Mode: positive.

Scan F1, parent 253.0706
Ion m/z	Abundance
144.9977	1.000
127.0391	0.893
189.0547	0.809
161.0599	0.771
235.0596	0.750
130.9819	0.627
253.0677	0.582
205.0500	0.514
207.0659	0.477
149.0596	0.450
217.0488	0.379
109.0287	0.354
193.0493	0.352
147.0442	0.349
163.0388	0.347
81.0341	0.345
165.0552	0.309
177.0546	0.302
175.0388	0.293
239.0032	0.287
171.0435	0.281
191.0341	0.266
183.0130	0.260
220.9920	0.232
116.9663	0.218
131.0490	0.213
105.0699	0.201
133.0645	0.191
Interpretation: Possibly a dimer of the ion at 127.0391. Losses from the precursor: H2O to 235.0596, CH2O2 to 207.0659, C2H4O2 to 193.0493, CH2O2 + H2O to 189.0547. Small ions: 131.0490 C9H7O+, 127.0391 C6H7O3+, 109.0287 C6H5O2+, 105.0699 C8H9+, 81.0341 C5H5O+. Retention time: 0.4 min.

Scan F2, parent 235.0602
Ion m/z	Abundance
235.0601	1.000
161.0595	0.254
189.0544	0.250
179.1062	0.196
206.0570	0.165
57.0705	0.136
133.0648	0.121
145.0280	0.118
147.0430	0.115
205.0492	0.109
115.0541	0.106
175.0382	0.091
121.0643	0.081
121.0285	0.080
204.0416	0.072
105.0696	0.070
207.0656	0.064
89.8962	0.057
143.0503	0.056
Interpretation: Likely formula C12H10O5 ([M+H]+, ion C12H11O5+). Retention time: 1.6 min.
Assigned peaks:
  105.0696 C8H9+ loss of C4H2O5
  115.0541 C9H7+ loss of C3H4O5
  121.0285 C7H5O2+ loss of C5H6O3
  121.0643 C8H9O+ loss of C4H2O4
  133.0648 C9H9O+ loss of C3H2O4
  143.0503 C10H7O+ loss of C2H4O4
  145.0280 C9H5O2+ loss of C3H6O3
  161.0595 C10H9O2+ loss of C2H2O3
  189.0544 C11H9O3+ loss of CH2O2
  204.0416 C11H8O4+•
  205.0492 C11H9O4+ loss of CH2O
  206.0570 C11H10O4+•
  207.0656 C11H11O4+ loss of CO
  235.0601 C12H11O5+ precursor

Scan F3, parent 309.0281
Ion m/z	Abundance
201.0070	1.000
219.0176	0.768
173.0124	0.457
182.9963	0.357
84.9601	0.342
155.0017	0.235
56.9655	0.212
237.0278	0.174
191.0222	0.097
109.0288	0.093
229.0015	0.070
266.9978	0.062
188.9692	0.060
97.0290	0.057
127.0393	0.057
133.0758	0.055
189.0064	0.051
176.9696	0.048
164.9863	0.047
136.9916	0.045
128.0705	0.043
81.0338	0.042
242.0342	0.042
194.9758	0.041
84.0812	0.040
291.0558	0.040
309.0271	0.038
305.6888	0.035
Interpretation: Likely calcium adduct ion: CaC12H13O7+. Retention time: 0.3 min.

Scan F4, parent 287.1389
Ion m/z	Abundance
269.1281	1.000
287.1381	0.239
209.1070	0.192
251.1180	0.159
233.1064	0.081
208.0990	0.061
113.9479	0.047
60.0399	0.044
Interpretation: Likely formula C16H18N2O3 ([M+H]+, ion C16H19N2O3+). Retention time: 1.4 min.

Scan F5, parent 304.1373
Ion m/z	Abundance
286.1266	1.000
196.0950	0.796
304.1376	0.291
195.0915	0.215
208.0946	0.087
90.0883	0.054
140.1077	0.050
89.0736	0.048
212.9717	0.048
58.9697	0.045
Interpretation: Best ion formula, uncertain: C16H19N2O4+. The selected precursor is its M+1 isotope peak. Retention time: 0.8 min.

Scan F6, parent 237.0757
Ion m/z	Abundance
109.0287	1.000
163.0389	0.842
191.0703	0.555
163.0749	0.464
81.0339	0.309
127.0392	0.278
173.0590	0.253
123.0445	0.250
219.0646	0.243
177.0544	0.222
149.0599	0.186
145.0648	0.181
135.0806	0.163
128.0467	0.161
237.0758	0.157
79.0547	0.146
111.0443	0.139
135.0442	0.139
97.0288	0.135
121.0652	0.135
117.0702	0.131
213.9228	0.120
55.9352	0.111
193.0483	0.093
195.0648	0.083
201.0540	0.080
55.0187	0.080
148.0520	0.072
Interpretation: Likely formula C12H12O5 ([M+H]+, ion C12H13O5+). Retention time: 1.1 min.
Assigned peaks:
  55.0187 C3H3O+ loss of C9H10O4
  79.0547 C6H7+ loss of C6H6O5
  81.0339 C5H5O+ loss of C7H8O4
  97.0288 C5H5O2+ loss of C7H8O3
  109.0287 C6H5O2+ loss of C6H8O3
  111.0443 C6H7O2+ loss of C6H6O3
  117.0702 C9H9+ loss of C3H4O5
  121.0652 C8H9O+ loss of C4H4O4
  123.0445 C7H7O2+ loss of C5H6O3
  127.0392 C6H7O3+ loss of C6H6O2
  135.0442 C8H7O2+ loss of C4H6O3
  135.0806 C9H11O+ loss of C3H2O4
  145.0648 C10H9O+ loss of C2H4O4
  149.0599 C9H9O2+ loss of C3H4O3
  163.0389 C9H7O3+ loss of C3H6O2
  163.0749 C10H11O2+ loss of C2H2O3
  177.0544 C10H9O3+ loss of C2H4O2
  191.0703 C11H11O3+ loss of CH2O2
  195.0648 C10H11O4+ loss of C2H2O
  237.0758 C12H13O5+ precursor

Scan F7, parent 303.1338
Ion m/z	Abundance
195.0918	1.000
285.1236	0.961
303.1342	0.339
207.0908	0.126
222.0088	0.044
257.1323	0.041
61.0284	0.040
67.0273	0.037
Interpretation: Tentatively Aspergillspin B, OCC(O)C(O)CC(O)c1nccc2c1[nH]c1ccccc12 (C16H18N2O4, [M+H]+). Retention time: 0.7 min.
Structure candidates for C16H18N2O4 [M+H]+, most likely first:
  Aspergillspin B, OCC(O)C(O)CC(O)c1nccc2c1[nH]c1ccccc12: 0.54
  none of these: 0.46
Assigned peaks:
  195.0918 C13H11N2+ loss of C3H8O4
  285.1236 C16H17N2O3+ loss of H2O
  303.1342 C16H19N2O4+ precursor

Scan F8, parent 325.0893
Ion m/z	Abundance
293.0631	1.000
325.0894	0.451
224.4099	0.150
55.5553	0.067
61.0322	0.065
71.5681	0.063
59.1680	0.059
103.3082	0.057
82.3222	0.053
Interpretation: Best ion formula, uncertain: C13H18NaO8+. This scan alone may not settle the call. Retention time: 0.8 min.
Assigned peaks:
  293.0631 C12H14NaO7+ loss of CH4O
  325.0894 C13H18NaO8+ precursor

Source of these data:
Organisms in the study include: Botrytis cinerea, Bacillus subtilis
Mass spectrometer: Q Exactive HF
Preparation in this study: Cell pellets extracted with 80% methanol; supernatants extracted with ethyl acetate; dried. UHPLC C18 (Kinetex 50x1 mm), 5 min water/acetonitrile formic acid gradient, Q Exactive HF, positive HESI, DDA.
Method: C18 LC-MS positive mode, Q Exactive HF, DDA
Project: Botrytis-Bacillus - Interaction
